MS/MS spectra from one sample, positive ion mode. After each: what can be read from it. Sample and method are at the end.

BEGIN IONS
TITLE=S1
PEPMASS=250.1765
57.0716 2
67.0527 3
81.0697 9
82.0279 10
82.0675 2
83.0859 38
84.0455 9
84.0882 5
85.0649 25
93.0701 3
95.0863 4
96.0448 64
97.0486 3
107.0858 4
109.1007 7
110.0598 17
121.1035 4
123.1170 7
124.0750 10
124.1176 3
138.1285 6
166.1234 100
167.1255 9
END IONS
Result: Ranked ion formulas (unconfirmed): C15H24NO2+, score 0.22. Fragments with one fitting formula: 138.1285 C9H16N+, 84.0455 C4H6NO+, 83.0859 C6H11+. Eluted at 622 s.

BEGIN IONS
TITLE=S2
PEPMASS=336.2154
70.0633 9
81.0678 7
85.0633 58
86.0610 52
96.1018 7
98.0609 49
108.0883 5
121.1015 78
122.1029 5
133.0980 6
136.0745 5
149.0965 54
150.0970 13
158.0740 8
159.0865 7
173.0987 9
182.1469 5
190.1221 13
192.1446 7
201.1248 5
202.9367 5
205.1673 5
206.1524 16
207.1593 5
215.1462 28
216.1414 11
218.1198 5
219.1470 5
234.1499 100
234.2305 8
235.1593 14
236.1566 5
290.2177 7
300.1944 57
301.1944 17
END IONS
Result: Tentative composition C19H30NO4+. Eluted at 636 s.
Peak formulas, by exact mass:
85.0633 = C5H9O+
86.0610 = C4H8NO+
98.0609 = C5H8NO+
121.1015 = C9H13+
136.0745 = C8H10NO+
149.0965 = C10H13O+
190.1221 = C12H16NO+
207.1593 = C10H23O4+
218.1198 = C13H16NO2+
234.1499 = C14H20NO2+
300.1944 = C19H26NO2+

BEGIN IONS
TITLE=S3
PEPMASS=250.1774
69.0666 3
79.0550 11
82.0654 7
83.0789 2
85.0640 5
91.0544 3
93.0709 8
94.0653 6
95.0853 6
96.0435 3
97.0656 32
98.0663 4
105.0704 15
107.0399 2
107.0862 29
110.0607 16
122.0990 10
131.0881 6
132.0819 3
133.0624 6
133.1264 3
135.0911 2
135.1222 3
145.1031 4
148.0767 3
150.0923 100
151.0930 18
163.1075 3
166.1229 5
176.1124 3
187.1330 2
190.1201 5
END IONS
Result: Ranked ion formulas (unconfirmed): C15H24NO2+, score 0.36. Eluted at 649 s.

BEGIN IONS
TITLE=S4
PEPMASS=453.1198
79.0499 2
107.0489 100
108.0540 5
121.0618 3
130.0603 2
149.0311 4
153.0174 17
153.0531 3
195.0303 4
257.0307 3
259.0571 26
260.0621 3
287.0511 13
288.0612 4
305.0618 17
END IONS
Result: Ranked ion formulas (unconfirmed): C22H21N4O5S+, score 0.21. Eluted at 627 s.

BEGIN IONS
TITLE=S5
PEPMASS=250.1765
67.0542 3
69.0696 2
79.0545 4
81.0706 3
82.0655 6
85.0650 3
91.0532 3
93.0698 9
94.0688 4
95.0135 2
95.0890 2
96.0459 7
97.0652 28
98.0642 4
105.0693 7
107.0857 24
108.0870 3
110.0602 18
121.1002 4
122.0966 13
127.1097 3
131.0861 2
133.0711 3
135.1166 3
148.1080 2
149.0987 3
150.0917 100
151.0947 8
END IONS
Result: Ranked ion formulas (unconfirmed): C15H24NO2+, score 0.16. Eluted at 650 s.

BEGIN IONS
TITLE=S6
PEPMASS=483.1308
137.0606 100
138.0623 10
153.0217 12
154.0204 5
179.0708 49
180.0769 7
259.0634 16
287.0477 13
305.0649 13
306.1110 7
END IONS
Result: Ranked ion formulas (unconfirmed): C23H23N4O6S+, score 0.09. Eluted at 639 s.

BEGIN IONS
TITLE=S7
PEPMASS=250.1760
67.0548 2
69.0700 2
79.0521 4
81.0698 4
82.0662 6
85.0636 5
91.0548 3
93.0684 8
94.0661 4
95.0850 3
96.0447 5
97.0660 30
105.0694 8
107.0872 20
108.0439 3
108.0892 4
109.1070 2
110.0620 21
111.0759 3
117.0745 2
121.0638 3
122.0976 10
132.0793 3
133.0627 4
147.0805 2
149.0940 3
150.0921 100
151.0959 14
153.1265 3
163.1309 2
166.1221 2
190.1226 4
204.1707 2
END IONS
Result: Ranked ion formulas (unconfirmed): C10H24N3O4+, score 0.33; C15H24NO2+, score 0.25. Fragments with one fitting formula: 82.0662 C5H8N+. Eluted at 650 s.

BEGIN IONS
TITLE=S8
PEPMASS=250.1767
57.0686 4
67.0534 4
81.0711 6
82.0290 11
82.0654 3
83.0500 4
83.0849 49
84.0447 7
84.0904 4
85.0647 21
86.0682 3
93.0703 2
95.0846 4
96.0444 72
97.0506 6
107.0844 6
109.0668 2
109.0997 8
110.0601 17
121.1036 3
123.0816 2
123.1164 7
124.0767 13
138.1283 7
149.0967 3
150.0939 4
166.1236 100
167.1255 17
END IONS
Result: Ranked ion formulas (unconfirmed): C15H24NO2+, score 0.34. Fragments with one fitting formula: 83.0849 C6H11+, 81.0711 C6H9+. Eluted at 621 s.

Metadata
Species: Myoporum bateae
Mass spectrometer: micrOTOF-Q II
Study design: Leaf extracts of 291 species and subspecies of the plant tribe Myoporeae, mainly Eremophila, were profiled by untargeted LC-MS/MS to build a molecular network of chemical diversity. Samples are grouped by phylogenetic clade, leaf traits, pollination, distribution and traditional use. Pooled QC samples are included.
Phylogenetic clade: ag
Material: leaf extract
Setting: southeastern temperate
Data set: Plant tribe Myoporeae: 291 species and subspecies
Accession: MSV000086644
